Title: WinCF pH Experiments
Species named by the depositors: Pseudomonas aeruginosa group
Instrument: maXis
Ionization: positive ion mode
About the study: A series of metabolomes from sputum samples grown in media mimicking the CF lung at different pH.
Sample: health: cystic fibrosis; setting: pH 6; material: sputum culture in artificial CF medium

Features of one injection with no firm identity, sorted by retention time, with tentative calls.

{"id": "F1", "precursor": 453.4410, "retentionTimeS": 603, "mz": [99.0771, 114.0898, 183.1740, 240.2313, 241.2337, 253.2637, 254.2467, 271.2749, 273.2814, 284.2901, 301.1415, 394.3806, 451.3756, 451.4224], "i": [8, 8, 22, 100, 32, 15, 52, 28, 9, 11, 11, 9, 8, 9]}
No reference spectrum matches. Formula: undetermined.

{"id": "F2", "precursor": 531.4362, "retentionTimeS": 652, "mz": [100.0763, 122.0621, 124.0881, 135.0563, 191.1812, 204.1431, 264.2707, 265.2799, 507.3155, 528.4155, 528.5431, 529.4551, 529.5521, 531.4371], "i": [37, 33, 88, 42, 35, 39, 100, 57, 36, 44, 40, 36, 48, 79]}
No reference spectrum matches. Formula: undetermined. Small ions: 100.0763 C5H10NO+.

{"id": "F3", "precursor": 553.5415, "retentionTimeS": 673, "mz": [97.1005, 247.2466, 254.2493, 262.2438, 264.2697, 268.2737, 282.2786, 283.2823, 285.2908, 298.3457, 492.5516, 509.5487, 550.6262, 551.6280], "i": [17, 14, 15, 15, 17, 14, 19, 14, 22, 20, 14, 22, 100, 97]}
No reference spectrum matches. Formula: undetermined. Neutral losses: CO2 to 509.5487. Small ions: 97.1005 C7H13+.
